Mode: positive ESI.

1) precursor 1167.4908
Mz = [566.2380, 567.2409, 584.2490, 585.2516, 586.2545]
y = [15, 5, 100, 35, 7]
Composition C62H75N2O20+; not identified further. Another ion of the same compound would help confirm this. Some main peaks are unassigned, so the spectrum may be mixed. RT 4.2 min.

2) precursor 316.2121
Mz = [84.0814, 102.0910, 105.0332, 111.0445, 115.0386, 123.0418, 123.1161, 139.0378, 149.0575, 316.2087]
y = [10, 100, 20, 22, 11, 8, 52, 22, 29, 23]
Ion C16H30NO5+, likely [M+H]+ of C16H29NO5; structure open. RT 2.2 min.
Chance of each structure for C16H29NO5 [M+H]+: 0.21 COC(=O)CCC(=O)OCCN1C(C)(C)CC(O)CC1(C)C; 0.06 COC(=O)CCC(=O)OC1CC(C)(C)N(CCO)C(C)(C)C1 (in silico); 0.73 something else
Annotated peaks: 316.2087 = C16H30NO5+ precursor; 139.0378 = C7H7O3+ (C9H23NO2 lost); 123.1161 = C9H15+ (C7H15NO5 lost); 115.0386 = C5H7O3+; 111.0445 = C6H7O2+; 105.0332 = C7H5O+; 102.0910 = C5H12NO+; 84.0814 = C5H10N+

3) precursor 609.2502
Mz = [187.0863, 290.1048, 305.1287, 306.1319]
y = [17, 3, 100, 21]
Tentative composition C38H33N4O4+. Class: Diazines. RT 4.8 min.
Annotated peaks: 305.1287 = C19H17N2O2+; 187.0863 = C11H11N2O+

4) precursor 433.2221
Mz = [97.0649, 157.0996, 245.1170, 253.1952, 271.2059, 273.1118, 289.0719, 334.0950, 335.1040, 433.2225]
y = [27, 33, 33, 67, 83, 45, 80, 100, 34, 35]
Tentative composition C24H33O7+. This scan alone may not settle the call. RT 4.1 min.

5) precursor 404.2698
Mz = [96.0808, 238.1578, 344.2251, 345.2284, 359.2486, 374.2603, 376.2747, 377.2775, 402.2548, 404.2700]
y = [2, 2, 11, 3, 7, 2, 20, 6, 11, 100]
Neutral losses: CO to 376.2747, CH3NO to 359.2486. By mass alone: 96.0808 C6H10N+. Formula: undetermined. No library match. RT 3.8 min.

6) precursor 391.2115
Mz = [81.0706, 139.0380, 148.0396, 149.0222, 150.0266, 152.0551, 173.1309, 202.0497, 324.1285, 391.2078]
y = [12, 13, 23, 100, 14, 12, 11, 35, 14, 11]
Ion C22H31O6+, likely [M+H]+ of C22H30O6; structure open. RT 3.0 min.
Annotated peaks: 391.2078 = C22H31O6+ precursor; 173.1309 = C13H17+; 149.0222 = C8H5O3+; 139.0380 = C7H7O3+

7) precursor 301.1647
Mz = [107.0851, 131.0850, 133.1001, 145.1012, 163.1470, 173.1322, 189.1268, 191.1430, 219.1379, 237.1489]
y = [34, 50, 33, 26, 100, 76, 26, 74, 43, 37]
Tentative composition C15H25O6+. RT 2.3 min.
Annotated peaks: 237.1489 = C14H21O3+ (CH2O2 + H2O lost); 219.1379 = C14H19O2+ (CH6O4 lost); 191.1430 = C13H19O+ (C2H6O5 lost); 189.1268 = C13H17O+ (C2H8O5 lost); 173.1322 = C13H17+ (C2H8O6 lost); 163.1470 = C12H19+ (C3H6O6 lost); 145.1012 = C11H13+ (C4H12O6 lost); 133.1001 = C10H13+ (C5H12O6 lost); 131.0850 = C10H11+ (C5H14O6 lost); 107.0851 = C8H11+ (C7H14O6 lost)

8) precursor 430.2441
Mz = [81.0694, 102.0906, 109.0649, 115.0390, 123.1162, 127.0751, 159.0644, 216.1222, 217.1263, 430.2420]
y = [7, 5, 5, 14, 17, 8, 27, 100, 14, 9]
Likely COC(=O)CCC(=O)OCCN1C(C)(C)CC(OC(=O)CCC(=O)OC)CC1(C)C (C21H35NO8, [M+H]+). Class: Carboxylic acids and derivatives. RT 2.9 min.
Chance of each structure for C21H35NO8 [M+H]+: 0.77 COC(=O)CCC(=O)OCCN1C(C)(C)CC(OC(=O)CCC(=O)OC)CC1(C)C; 0.23 something else
Annotated peaks: 430.2420 = C21H36NO8+ precursor; 216.1222 = C10H18NO4+; 159.0644 = C7H11O4+; 127.0751 = C7H11O2+; 123.1162 = C9H15+; 115.0390 = C5H7O3+; 109.0649 = C7H9O+; 102.0906 = C5H12NO+; 81.0694 = C6H9+

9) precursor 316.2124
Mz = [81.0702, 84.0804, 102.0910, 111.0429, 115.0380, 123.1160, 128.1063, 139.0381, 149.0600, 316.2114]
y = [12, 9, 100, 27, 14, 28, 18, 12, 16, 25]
Ion C16H30NO5+, likely [M+H]+ of C16H29NO5; structure open. This scan alone may not settle the call. RT 2.2 min.
Chance of each structure for C16H29NO5 [M+H]+: 0.09 COC(=O)CCC(=O)OCCN1C(C)(C)CC(O)CC1(C)C; 0.03 CC1(C)CC(OC(=O)CCCC(=O)O)CC(C)(C)N1CCO (in silico); 0.88 something else
Annotated peaks: 316.2114 = C16H30NO5+ precursor; 149.0600 = C9H9O2+ (C7H21NO3 lost); 139.0381 = C7H7O3+ (C9H23NO2 lost); 128.1063 = C7H14NO+ (C9H16O4 lost); 123.1160 = C9H15+ (C7H15NO5 lost); 115.0380 = C5H7O3+; 111.0429 = C6H7O2+; 102.0910 = C5H12NO+; 84.0804 = C5H10N+; 81.0702 = C6H9+

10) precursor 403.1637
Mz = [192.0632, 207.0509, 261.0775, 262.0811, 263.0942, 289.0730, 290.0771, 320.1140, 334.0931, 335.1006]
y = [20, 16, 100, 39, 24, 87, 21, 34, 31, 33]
Neutral losses: C5H8 to 335.1006. Formula: undetermined. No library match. RT 3.4 min.

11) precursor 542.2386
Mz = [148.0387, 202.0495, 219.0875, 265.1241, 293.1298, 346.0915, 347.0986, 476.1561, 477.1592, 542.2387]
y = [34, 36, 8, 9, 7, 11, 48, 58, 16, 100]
Tentative composition C29H36NO9+. Class: Steroids and steroid derivatives. RT 3.6 min.
Annotated peaks: 542.2387 = C29H36NO9+ precursor; 347.0986 = C17H17NO7+•; 346.0915 = C17H16NO7+ (C12H20O2 lost); 293.1298 = C23H17+; 219.0875 = C12H13NO3+•; 202.0495 = C11H8NO3+; 148.0387 = C8H6NO2+

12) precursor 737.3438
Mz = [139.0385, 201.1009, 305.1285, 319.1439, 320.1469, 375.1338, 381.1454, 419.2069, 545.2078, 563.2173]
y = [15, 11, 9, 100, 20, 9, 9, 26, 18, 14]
By mass alone: 139.0385 C7H7O3+. Formula candidates: C31H53N4O16+ 0.45. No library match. RT 4.8 min.

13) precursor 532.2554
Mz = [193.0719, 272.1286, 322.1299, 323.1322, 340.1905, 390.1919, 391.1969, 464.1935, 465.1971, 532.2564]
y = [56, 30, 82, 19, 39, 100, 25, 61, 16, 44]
Neutral losses: C5H8 to 464.1935. Formula: undetermined. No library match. RT 3.8 min.

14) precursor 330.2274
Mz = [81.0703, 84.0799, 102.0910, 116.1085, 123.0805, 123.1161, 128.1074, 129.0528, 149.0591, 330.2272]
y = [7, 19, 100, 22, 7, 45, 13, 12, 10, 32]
Ion C17H32NO5+, likely [M+H]+ of C17H31NO5; structure open. RT 2.6 min.
Chance of each structure for C17H31NO5 [M+H]+: 0.19 CCOC(=O)CCC(=O)OC1CC(C)(C)N(CCO)C(C)(C)C1 (in silico); 0.81 something else
Annotated peaks: 330.2272 = C17H32NO5+ precursor; 149.0591 = C9H9O2+ (C8H23NO3 lost); 128.1074 = C7H14NO+; 123.1161 = C9H15+; 123.0805 = C8H11O+; 102.0910 = C5H12NO+; 84.0799 = C5H10N+; 81.0703 = C6H9+

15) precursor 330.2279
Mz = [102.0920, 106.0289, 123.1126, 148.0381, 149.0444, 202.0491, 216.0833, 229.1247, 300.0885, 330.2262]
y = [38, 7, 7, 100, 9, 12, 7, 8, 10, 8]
Ion C17H32NO5+, likely [M+H]+ of C17H31NO5; structure open. Class: Fatty Acyls. This scan alone may not settle the call. RT 2.7 min.
Chance of each structure for C17H31NO5 [M+H]+: 0.16 CCOC(=O)CCC(=O)OC1CC(C)(C)N(CCO)C(C)(C)C1 (in silico); 0.03 CCOC(=O)CCC(=O)OC(C)N1C(C)(C)CC(O)CC1(C)C; 0.81 something else
Annotated peaks: 330.2262 = C17H32NO5+ precursor; 148.0381 = C8H6NO2+ (C9H26O3 lost); 106.0289 = C6H4NO+

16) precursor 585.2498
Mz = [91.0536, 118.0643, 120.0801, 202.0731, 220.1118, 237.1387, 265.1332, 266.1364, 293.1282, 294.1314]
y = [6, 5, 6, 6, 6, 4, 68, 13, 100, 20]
Possibly a dimer of the ion at 293.1282. By mass alone: 120.0801 C8H10N+, 91.0536 C7H7+. Formula candidates: C23H41N2O15+ 0.38. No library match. RT 3.6 min.

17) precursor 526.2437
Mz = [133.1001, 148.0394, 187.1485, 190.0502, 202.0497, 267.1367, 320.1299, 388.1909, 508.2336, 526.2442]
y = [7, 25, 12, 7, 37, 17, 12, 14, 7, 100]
Tentatively CC(=O)OCC1(C)C(OC(C)=O)CCC2(C)C3C(O)c4c(cc(-c5cccnc5)oc4=O)OC3(C)CCC12 or a related isomer (C29H35NO8, [M+H]+). Class: Steroids and steroid derivatives. RT 4.4 min.
Chance of each structure for C29H35NO8 [M+H]+: 0.40 CC(=O)OCC1(C)C(OC(C)=O)CCC2(C)C3C(O)c4c(cc(-c5cccnc5)oc4=O)OC3(C)CCC12; 0.05 CC1(COC(=O)C2CC2)C(O)CCC2(C)C1CC(O)C1(C)Oc3cc(-c4cccnc4)oc(=O)c3C(O)C21; 0.55 something else
Annotated peaks: 526.2442 = C29H36NO8+ precursor; 508.2336 = C29H34NO7+ (H2O lost); 388.1909 = C25H26NO3+ (C4H10O5 lost); 267.1367 = C18H19O2+; 202.0497 = C11H8NO3+; 148.0394 = C8H6NO2+; 133.1001 = C10H13+

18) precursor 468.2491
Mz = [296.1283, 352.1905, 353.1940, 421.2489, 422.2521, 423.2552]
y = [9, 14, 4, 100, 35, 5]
Ion C26H34N3O5+, likely [M+H]+ of C26H33N3O5; structure open. RT 3.2 min.

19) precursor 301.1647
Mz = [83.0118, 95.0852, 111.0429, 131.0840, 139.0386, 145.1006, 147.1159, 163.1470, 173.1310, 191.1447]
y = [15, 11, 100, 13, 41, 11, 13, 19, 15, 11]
Tentative composition C15H25O6+. RT 2.2 min.
Annotated peaks: 173.1310 = C13H17+ (C2H8O6 lost); 163.1470 = C12H19+ (C3H6O6 lost); 147.1159 = C11H15+ (C4H10O6 lost); 145.1006 = C11H13+ (C4H12O6 lost); 139.0386 = C7H7O3+ (C8H18O3 lost); 111.0429 = C6H7O2+ (C9H18O4 lost); 95.0852 = C7H11+; 83.0118 = C4H3O2+

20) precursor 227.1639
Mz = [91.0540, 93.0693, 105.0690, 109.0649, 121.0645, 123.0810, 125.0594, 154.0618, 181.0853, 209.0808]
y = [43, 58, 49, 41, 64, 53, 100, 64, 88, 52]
Composition C13H23O3+; not identified further. RT 3.0 min.

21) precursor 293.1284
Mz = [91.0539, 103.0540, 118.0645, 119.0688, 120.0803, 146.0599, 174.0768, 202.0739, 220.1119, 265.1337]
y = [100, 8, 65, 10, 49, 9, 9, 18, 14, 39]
Tentatively 3-benzyl-6-(phenylmethylidene)piperazine-2,5-dione, O=C1NC(Cc2ccccc2)C(=O)NC1=Cc1ccccc1 (C18H16N2O2, [M+H]+). RT 3.4 min.
Chance of each structure for C18H16N2O2 [M+H]+: 0.56 3-benzyl-6-(phenylmethylidene)piperazine-2,5-dione, O=C1NC(Cc2ccccc2)C(=O)NC1=Cc1ccccc1; 0.44 something else
Annotated peaks: 265.1337 = C17H17N2O+ (CO lost); 220.1119 = C16H14N+ (C2H3NO2 lost); 202.0739 = C11H10N2O2+•; 146.0599 = C9H8NO+ (C9H9NO lost); 120.0803 = C8H10N+ (C10H7NO2 lost); 118.0645 = C8H8N+ (C10H9NO2 lost); 103.0540 = C8H7+ (C10H10N2O2 lost); 91.0539 = C7H7+

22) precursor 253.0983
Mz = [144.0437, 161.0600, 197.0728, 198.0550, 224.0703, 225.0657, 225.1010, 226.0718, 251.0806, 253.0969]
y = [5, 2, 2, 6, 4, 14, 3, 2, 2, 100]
Reads as calcium adduct ion (CaC11H19NO3+). RT 2.9 min.

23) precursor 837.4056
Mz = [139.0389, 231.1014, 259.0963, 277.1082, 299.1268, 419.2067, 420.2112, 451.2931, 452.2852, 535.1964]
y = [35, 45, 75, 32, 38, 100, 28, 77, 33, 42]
Possibly a dimer of the ion at 419.2067. By mass alone: 139.0389 C7H7O3+. Formula: undetermined. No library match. RT 4.2 min.

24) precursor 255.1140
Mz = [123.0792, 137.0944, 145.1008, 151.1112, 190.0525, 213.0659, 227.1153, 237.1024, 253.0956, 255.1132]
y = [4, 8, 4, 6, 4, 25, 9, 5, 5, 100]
Neutral losses: H2O to 237.1024, C3H6 to 213.0659. By mass alone: 151.1112 C10H15O+, 145.1008 C11H13+. Formula: undetermined. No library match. RT 2.8 min.

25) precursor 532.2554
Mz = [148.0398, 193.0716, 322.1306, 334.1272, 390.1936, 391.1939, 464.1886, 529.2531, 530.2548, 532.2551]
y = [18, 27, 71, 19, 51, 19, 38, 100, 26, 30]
Formula: undetermined. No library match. RT 3.8 min.

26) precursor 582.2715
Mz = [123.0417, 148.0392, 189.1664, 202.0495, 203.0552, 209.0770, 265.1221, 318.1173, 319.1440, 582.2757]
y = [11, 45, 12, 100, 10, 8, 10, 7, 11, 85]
Formula: undetermined. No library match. RT 4.7 min.

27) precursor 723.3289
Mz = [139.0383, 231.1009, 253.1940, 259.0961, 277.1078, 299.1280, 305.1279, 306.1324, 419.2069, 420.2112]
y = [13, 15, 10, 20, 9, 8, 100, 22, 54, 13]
Formula candidates: C30H51N4O16+ 0.22. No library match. RT 4.6 min.

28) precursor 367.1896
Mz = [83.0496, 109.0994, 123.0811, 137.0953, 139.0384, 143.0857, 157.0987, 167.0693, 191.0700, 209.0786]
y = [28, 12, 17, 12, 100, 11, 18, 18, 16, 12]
Tentative composition C23H27O4+. RT 4.7 min.
Annotated peaks: 191.0700 = C11H11O3+ (C12H16O lost); 167.0693 = C9H11O3+; 143.0857 = C11H11+; 139.0384 = C7H7O3+; 137.0953 = C9H13O+; 83.0496 = C5H7O+

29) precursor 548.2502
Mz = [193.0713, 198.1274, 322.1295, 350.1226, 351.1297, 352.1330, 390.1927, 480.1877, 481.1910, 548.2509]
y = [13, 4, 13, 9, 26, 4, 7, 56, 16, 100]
Neutral losses: C5H8 to 480.1877. Formula: undetermined. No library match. RT 3.5 min.

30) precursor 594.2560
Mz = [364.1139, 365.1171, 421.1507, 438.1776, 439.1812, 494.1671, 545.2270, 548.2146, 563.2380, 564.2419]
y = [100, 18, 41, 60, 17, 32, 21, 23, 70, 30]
Neutral losses: C2H6O to 548.2146. Formula: undetermined. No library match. RT 3.2 min.

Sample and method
Source: Penicillium expansum
Instrument: impact HD
Preparation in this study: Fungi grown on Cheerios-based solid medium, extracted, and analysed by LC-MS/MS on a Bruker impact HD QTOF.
Material: fungal culture extract
Medium: Cheerios-based medium
Data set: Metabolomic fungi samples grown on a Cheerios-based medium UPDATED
